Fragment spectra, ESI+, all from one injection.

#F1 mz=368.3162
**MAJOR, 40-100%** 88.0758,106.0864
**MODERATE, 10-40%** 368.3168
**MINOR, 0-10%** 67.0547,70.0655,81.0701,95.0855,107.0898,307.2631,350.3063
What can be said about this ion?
Probably FA 18:2 amide of diethanolamine, C22H41NO3, as [M+H]+. Eluted at 772 s.
Peak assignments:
- m/z 70.0655 C4H8N+
- m/z 88.0758 C4H10NO+
- m/z 106.0864 C4H12NO2+
- m/z 307.2631 C20H35O2+ (loss of C2H7NO)
- m/z 368.3168 precursor

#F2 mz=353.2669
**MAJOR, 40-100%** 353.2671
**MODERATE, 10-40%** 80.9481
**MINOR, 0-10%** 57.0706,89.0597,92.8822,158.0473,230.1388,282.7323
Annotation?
No confident match or formula. Eluted at 794 s.

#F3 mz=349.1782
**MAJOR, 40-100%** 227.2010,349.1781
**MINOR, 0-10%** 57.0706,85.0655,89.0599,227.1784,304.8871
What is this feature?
Ranked ion formulas (unconfirmed): C16H30O6P+ 0.40; C18H30KO4+ 0.12. Eluted at 769 s.

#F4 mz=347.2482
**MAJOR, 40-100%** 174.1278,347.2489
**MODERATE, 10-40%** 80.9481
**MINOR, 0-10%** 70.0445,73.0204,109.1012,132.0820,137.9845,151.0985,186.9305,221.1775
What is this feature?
Possibly a dimer of the ion at 174.1278. Ranked ion formulas (unconfirmed): C24H31N2+ 0.23. Eluted at 782 s.

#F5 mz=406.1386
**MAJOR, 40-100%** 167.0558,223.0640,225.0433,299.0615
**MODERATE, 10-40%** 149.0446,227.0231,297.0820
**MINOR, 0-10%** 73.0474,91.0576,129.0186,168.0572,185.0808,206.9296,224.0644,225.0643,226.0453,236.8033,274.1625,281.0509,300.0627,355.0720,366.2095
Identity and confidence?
Likely siloxane background ion. Eluted at 774 s.

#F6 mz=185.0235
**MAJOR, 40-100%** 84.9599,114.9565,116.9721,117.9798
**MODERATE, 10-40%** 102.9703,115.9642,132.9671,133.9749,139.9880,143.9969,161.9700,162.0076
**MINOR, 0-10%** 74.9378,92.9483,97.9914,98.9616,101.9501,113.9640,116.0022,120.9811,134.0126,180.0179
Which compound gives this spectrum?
Likely inorganic or metal-containing ion. Eluted at 750 s.

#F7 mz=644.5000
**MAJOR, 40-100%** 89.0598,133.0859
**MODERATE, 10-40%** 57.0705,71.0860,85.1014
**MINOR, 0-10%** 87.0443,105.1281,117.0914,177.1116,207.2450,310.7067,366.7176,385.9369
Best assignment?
No annotation. Eluted at 799 s.

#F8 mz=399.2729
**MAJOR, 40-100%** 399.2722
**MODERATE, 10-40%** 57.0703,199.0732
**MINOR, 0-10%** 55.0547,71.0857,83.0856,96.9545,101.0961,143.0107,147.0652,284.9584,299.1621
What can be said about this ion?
Not annotated. Eluted at 764 s.

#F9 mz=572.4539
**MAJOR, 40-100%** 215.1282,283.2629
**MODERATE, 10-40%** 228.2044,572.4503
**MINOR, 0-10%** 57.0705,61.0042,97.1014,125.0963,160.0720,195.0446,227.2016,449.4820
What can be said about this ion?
Tentative composition C32H62NO7+. Eluted at 760 s.
Candidates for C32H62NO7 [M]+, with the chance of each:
- 0.14 CCCCCCCCCCCCCCCC(=O)OCC[N+](C)(CCO)CCOC(=O)CCCCCCCC(=O)O (in silico)
- 0.86 not listed
Peak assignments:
- m/z 57.0705 C4H9+
- m/z 97.1014 C7H13+
- m/z 125.0963 C8H13O+
- m/z 215.1282 C11H19O4+
- m/z 227.2016 C14H27O2+
- m/z 283.2629 C18H35O2+
- m/z 572.4503 precursor

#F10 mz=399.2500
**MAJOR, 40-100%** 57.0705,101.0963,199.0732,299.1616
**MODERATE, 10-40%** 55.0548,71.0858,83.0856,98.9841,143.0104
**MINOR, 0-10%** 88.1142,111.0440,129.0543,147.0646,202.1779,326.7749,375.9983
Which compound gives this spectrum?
[M+H]+ of C18H39O7P, probably Tri(butoxyethyl)phosphate, CCCCOCCOP(=O)(OCCOCCCC)OCCOCCCC. Class: Organic phosphoric acids and derivatives. Eluted at 775 s.
Candidates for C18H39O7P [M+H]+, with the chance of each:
- 0.82 Tri(butoxyethyl)phosphate, CCCCOCCOP(=O)(OCCOCCCC)OCCOCCCC
- 0.18 not listed
Peak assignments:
- m/z 55.0548 C4H7+
- m/z 57.0705 C4H9+
- m/z 71.0858 C5H11+
- m/z 83.0856 C6H11+
- m/z 98.9841 H4O4P+
- m/z 101.0963 C6H13O+
- m/z 111.0440 C6H7O2+
- m/z 129.0543 C6H9O3+
- m/z 143.0104 C2H8O5P+
- m/z 147.0646 C6H11O4+
- m/z 199.0732 C6H16O5P+
- m/z 299.1616 C12H28O6P+

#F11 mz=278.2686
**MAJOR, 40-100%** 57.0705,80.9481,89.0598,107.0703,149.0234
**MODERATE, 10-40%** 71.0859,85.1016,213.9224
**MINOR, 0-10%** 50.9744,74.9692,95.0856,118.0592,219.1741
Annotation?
Likely formula C15H32O3 ([M+NH4]+, ion C15H36NO3+). Eluted at 748 s.
Candidates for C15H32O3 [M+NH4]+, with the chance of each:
- 0.24 2-(2-undecoxyethoxy)ethanol, CCCCCCCCCCCOCCOCCO
- 0.17 2-[2-(9-methyldecoxy)ethoxy]ethanol, CC(C)CCCCCCCCOCCOCCO
- 0.07 2-[2-(8-methyldecoxy)ethoxy]ethanol, CCC(C)CCCCCCCOCCOCCO
- 0.52 not listed
Peak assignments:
- m/z 57.0705 C4H9+
- m/z 71.0859 C5H11+
- m/z 85.1016 C6H13+
- m/z 95.0856 C7H11+
- m/z 107.0703 C4H11O3+

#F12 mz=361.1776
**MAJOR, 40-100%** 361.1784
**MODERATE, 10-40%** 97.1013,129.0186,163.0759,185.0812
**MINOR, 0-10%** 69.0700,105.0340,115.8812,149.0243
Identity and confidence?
Ranked ion formulas (unconfirmed): C17H30O6P+ 0.72. Top candidate: [M+H]+ of C17H29O6P. Assuming C17H30O6P+: assigned ions: 163.0759 C10H11O2+, 149.0243 C8H5O3+, 105.0340 C7H5O+, 97.1013 C7H13+, 69.0700 C5H9+. Eluted at 795 s.

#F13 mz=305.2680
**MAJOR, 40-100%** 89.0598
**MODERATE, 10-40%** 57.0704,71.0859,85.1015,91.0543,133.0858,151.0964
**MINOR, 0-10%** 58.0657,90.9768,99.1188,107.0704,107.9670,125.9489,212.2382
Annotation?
[M+H]+ of C17H36O4; probably 2-[2-(2-undecoxyethoxy)ethoxy]ethanol, CCCCCCCCCCCOCCOCCOCCO or a near isomer. Class: Organooxygen compounds. Eluted at 751 s.
Candidates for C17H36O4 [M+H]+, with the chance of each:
- 0.70 2-[2-(2-undecoxyethoxy)ethoxy]ethanol, CCCCCCCCCCCOCCOCCOCCO
- 0.04 2-[2-[2-(2-methyldecoxy)ethoxy]ethoxy]ethanol, CCCCCCCCC(C)COCCOCCOCCO
- 0.26 not listed
Peak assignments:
- m/z 57.0704 C4H9+
- m/z 71.0859 C5H11+
- m/z 85.1015 C6H13+
- m/z 91.0543 C7H7+
- m/z 151.0964 C6H15O4+

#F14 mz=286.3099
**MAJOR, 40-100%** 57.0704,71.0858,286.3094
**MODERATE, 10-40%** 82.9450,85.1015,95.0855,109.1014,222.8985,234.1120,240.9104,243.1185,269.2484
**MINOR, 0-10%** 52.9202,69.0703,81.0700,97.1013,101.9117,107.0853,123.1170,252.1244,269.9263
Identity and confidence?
Tentative composition C18H40NO+. Eluted at 777 s.
Peak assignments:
- m/z 57.0704 C4H9+
- m/z 69.0703 C5H9+
- m/z 71.0858 C5H11+
- m/z 81.0700 C6H9+
- m/z 85.1015 C6H13+
- m/z 95.0855 C7H11+
- m/z 97.1013 C7H13+
- m/z 109.1014 C8H13+
- m/z 123.1170 C9H15+
- m/z 286.3094 precursor

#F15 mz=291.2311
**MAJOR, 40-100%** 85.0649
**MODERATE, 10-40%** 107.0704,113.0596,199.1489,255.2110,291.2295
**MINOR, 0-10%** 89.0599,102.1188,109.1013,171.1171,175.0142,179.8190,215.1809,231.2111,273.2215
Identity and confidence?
Likely formula C19H30O2 ([M+H]+, ion C19H31O2+). Eluted at 806 s.
Peak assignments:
- m/z 85.0649 C5H9O+
- m/z 109.1013 C8H13+
- m/z 113.0596 C6H9O2+
- m/z 231.2111 C17H27+ (loss of C2H4O2)
- m/z 255.2110 C19H27+ (loss of 2 H2O)
- m/z 273.2215 C19H29O+ (loss of H2O)
- m/z 291.2295 precursor

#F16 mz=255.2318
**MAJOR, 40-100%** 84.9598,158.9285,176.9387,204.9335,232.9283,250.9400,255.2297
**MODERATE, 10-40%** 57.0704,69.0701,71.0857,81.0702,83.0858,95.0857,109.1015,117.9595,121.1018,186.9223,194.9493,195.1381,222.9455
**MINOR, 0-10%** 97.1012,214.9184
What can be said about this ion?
No confident match or formula. Eluted at 784 s.

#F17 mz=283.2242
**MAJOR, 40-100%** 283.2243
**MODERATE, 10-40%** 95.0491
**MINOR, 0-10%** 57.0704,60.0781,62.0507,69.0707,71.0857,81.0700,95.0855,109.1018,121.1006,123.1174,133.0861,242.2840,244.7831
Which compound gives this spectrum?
Likely formula C15H32O3 ([M+Na]+, ion C15H32NaO3+). This ion alone may not settle the call. Eluted at 747 s.
Peak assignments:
- m/z 57.0704 C4H9+
- m/z 69.0707 C5H9+
- m/z 71.0857 C5H11+
- m/z 81.0700 C6H9+
- m/z 95.0855 C7H11+
- m/z 109.1018 C8H13+
- m/z 121.1006 C9H13+
- m/z 123.1174 C9H15+
- m/z 283.2243 precursor

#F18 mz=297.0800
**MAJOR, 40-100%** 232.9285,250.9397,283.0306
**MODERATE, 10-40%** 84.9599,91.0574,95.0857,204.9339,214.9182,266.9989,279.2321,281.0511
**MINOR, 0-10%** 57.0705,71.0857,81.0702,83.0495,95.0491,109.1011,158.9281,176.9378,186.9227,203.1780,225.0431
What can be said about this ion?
Likely iron adduct ion: FeC10H25O4S+. Eluted at 774 s.

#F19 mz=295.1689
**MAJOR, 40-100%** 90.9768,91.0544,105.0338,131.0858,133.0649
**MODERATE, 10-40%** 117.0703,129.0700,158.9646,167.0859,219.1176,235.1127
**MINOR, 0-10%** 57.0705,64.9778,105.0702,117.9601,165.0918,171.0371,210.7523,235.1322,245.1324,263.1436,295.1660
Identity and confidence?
Likely formula C20H22O2 ([M+H]+, ion C20H23O2+). Eluted at 769 s.
Peak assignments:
- m/z 57.0705 C4H9+
- m/z 91.0544 C7H7+
- m/z 105.0338 C7H5O+
- m/z 105.0702 C8H9+
- m/z 117.0703 C9H9+
- m/z 129.0700 C10H9+
- m/z 131.0858 C10H11+
- m/z 133.0649 C9H9O+
- m/z 165.0918 C10H13O2+
- m/z 167.0859 C13H11+
- m/z 219.1176 C17H15+ (loss of C3H8O2)
- m/z 235.1127 C17H15O+ (loss of C3H8O)
- m/z 245.1324 C19H17+ (loss of CH6O2)
- m/z 263.1436 C19H19O+ (loss of CH4O)
- m/z 295.1660 precursor

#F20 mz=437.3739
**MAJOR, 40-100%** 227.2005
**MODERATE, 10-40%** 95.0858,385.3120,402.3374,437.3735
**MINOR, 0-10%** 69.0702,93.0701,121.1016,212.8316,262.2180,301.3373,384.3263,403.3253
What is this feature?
Tentative composition C26H49N2O3+. Eluted at 762 s.
Peak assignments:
- m/z 69.0702 C5H9+
- m/z 93.0701 C7H9+
- m/z 95.0858 C7H11+
- m/z 121.1016 C9H13+
- m/z 227.2005 C14H27O2+
- m/z 262.2180 C17H28NO+
- m/z 384.3263 C26H42NO+ (loss of 2 H2O + NH3)
- m/z 402.3374 C26H44NO2+ (loss of H2O + NH3)
- m/z 437.3735 precursor

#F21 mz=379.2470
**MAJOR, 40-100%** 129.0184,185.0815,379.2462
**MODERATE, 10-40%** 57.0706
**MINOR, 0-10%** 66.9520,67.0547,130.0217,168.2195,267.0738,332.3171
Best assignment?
Tentative composition C22H35O5+. Eluted at 786 s.
Peak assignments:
- m/z 57.0706 C4H9+
- m/z 67.0547 C5H7+
- m/z 129.0184 C5H5O4+
- m/z 185.0815 C9H13O4+
- m/z 379.2462 precursor

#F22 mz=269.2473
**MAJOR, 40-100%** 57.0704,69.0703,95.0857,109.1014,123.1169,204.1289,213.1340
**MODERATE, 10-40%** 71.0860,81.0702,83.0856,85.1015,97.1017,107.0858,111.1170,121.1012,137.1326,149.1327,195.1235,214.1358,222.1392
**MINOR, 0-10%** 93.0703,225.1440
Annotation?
Ion formula C17H33O2+; adduct and structure open. Eluted at 759 s.
Peak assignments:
- m/z 57.0704 C4H9+
- m/z 69.0703 C5H9+
- m/z 71.0860 C5H11+
- m/z 81.0702 C6H9+
- m/z 83.0856 C6H11+
- m/z 85.1015 C6H13+
- m/z 93.0703 C7H9+
- m/z 95.0857 C7H11+
- m/z 97.1017 C7H13+
- m/z 107.0858 C8H11+
- m/z 109.1014 C8H13+
- m/z 111.1170 C8H15+
- m/z 121.1012 C9H13+
- m/z 123.1169 C9H15+
- m/z 137.1326 C10H17+

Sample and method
MS platform: Q-Exactive plus
Run type: blank
Dataset: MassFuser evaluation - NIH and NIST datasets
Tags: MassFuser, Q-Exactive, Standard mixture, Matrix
